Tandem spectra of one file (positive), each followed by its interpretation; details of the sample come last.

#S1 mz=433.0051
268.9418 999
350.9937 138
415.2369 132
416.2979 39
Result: Likely salt cluster ion: C10H15O10Na6+. This scan alone may not settle the call. Elutes at 2.7 min.

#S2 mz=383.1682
121.0624 532 C6H10NaO+
123.0417 999 C5H8NaO2+
137.0574 612 C6H10NaO2+
164.0807 276
181.0835 274 C8H14NaO3+
209.0788 216 C9H14NaO4+
219.0606 247
223.0939 205 C10H16NaO4+
237.1100 287 C11H18NaO4+
251.1262 347 C12H20NaO4+
253.1050 380 C11H18NaO5+
295.1524 438 C14H24NaO5+ (loss of C3H4O3)
301.1026 240
301.1755 454
Result: Best ion formula, uncertain: C17H28NaO8+. This scan alone may not settle the call. Elutes at 2.7 min.

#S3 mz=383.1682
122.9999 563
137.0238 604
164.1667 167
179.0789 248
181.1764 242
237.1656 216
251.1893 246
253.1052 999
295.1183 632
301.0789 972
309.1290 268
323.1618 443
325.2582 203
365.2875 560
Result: Best ion formula, uncertain: C17H28NaO8+. This scan alone may not settle the call. Elutes at 2.7 min.

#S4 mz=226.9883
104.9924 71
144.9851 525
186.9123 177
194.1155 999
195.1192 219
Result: Likely salt cluster ion: C4H7O5Na4+. This scan alone may not settle the call. Elutes at 2.7 min.

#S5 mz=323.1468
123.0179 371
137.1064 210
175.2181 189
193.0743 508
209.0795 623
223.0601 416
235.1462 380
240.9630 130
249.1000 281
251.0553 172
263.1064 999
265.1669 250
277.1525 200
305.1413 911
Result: Best ion formula, uncertain: C15H24NaO6+. This scan alone may not settle the call. Elutes at 2.7 min.

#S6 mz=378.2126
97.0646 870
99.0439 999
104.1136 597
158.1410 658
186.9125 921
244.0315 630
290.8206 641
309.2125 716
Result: Best ion formula, uncertain: C17H32NO8+. This ion alone may not settle the call. Elutes at 2.7 min.

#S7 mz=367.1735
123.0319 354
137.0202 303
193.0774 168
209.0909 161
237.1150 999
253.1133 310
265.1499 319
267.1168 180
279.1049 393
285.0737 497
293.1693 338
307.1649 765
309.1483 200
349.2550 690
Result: Best ion formula, uncertain: C17H28NaO7+. This scan alone may not settle the call. Elutes at 2.8 min.

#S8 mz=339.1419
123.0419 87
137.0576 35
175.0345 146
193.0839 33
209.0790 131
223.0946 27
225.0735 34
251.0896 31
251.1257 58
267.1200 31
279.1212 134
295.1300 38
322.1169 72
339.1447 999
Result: Precursor loses NH3 to 322.1169, C2H4O2 to 279.1212, C6H10O4 to 193.0839. Elutes at 2.8 min.

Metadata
Acquired on: LTQ Velos ETD
Method: LC-MS/MS lipidomics positive mode
Run type: pooled QC
Dataset: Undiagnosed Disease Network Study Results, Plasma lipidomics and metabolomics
